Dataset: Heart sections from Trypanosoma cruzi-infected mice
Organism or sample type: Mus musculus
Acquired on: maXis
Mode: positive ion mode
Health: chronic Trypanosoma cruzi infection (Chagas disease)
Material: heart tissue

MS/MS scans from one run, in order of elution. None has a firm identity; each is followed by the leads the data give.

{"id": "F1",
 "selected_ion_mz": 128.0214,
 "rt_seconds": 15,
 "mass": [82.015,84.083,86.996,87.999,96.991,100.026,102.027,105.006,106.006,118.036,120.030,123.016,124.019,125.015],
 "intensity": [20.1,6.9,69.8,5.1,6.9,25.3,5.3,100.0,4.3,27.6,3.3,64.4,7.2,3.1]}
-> Losses from the precursor: CO to 100.026, CH2O2 to 82.015. No formula scored well. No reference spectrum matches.

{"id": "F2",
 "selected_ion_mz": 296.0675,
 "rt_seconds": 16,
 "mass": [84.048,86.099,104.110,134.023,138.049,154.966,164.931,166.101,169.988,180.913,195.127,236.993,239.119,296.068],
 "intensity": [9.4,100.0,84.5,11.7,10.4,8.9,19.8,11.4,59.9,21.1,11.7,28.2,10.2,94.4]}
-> Tentative composition C8H20KNO6P+. A better scan would help confirm this. Much of the strong signal is not assigned to this ion.

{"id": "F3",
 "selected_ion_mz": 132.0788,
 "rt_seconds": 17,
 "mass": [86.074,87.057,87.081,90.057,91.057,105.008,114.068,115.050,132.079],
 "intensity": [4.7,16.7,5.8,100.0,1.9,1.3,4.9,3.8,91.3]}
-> Losses from the precursor: CH3NO to 87.057. Small ions: 87.057 C3H7N2O+. No formula scored well. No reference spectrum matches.

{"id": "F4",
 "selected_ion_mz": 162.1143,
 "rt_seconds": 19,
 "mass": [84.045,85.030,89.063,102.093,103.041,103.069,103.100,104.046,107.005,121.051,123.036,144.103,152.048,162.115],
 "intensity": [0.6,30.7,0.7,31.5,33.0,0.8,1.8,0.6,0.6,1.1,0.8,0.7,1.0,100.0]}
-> Losses from the precursor: C3H9N to 103.041, C2H4O2 to 102.093. No formula scored well. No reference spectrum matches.

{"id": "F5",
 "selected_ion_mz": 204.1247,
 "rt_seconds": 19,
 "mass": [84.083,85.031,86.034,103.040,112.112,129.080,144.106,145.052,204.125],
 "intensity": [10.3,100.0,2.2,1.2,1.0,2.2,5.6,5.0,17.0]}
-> Tentative composition C9H18NO4+. A better scan would help confirm this. Much of the strong signal is not assigned to this ion.

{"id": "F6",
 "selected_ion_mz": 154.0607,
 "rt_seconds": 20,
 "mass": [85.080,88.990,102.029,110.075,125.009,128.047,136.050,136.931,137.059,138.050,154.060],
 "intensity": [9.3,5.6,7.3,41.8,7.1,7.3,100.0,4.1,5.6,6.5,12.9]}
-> Likely formula C6H7N3O2 ([M+H]+, ion C6H8N3O2+). A better scan would help confirm this.
Fragment ions: m/z 154.060 C6H8N3O2+ (precursor) | m/z 136.050 C6H6N3O+ | m/z 128.047 C4H6N3O2+

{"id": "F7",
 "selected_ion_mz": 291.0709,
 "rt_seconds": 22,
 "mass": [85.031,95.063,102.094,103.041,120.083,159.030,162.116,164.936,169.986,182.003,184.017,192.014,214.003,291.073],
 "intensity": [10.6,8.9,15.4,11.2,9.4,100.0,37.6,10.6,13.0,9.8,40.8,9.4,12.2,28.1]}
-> Ion formula C10H12N4NaO5+; adduct and structure open. A better scan would help confirm this.

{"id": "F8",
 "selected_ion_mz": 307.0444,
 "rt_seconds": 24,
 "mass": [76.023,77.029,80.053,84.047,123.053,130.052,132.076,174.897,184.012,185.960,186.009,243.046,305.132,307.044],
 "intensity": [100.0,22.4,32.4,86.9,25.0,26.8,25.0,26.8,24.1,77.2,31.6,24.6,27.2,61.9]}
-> No formula scored well. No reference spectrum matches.

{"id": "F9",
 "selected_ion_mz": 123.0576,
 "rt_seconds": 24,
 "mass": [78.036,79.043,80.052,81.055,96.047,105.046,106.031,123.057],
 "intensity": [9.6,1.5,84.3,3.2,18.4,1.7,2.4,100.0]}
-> Tentative composition C4H12O2P+. May be an in-source fragment. Much of the strong signal is not assigned to this ion.

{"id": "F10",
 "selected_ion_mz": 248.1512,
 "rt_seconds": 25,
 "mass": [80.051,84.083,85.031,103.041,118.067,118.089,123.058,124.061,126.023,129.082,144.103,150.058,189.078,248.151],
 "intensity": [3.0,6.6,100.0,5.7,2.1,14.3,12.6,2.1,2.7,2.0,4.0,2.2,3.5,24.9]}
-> Ion formula C11H22NO5+; adduct and structure open. A better scan would help confirm this. Much of the strong signal is not assigned to this ion.

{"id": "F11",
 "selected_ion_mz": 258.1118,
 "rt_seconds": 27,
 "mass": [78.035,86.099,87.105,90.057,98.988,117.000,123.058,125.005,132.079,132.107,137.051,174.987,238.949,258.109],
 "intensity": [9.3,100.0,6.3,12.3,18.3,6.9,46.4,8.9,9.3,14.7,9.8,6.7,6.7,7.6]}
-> Ion formula C8H21NO6P+; adduct and structure open. A better scan would help confirm this. Much of the strong signal is not assigned to this ion.

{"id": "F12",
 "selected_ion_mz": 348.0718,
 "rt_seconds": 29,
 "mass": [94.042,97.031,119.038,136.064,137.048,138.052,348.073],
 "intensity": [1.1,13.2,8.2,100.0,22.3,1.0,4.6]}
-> [M+H]+ of C10H14N5O7P, probably adenosine 5'-monophosphate, Nc1ncnc2c1ncn2C1OC(COP(=O)(O)O)C(O)C1O. Class: Purine nucleotides.
Chance of each structure for C10H14N5O7P [M+H]+: adenosine 5'-monophosphate, Nc1ncnc2c1ncn2C1OC(COP(=O)(O)O)C(O)C1O (81%) | 3'-AMP, Nc1ncnc2c1ncn2C1OC(CO)C(OP(=O)(O)O)C1O (3%) | none of these (16%)

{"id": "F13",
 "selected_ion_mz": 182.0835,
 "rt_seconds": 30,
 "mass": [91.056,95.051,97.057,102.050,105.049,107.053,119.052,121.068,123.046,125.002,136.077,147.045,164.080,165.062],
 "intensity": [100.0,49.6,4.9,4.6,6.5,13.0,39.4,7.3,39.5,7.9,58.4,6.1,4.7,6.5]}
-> Losses from the precursor: CH2O2 to 136.077. Small ions: 95.051 C6H7O+. No formula scored well. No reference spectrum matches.

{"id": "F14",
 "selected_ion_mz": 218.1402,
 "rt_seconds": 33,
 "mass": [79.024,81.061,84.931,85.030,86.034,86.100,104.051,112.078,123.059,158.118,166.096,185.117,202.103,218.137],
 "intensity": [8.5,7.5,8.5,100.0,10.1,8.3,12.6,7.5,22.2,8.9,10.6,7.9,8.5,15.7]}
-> Ion formula C10H20NO4+; adduct and structure open. A better scan would help confirm this. Much of the strong signal is not assigned to this ion.

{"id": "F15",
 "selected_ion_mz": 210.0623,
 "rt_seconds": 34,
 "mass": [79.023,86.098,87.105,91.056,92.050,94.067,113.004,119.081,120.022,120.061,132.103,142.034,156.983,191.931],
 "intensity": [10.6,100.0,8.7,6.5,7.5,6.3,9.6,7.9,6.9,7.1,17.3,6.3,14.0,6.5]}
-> Small ions: 119.081 C4H11N2O2+, 92.050 C6H6N+. No formula scored well. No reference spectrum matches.
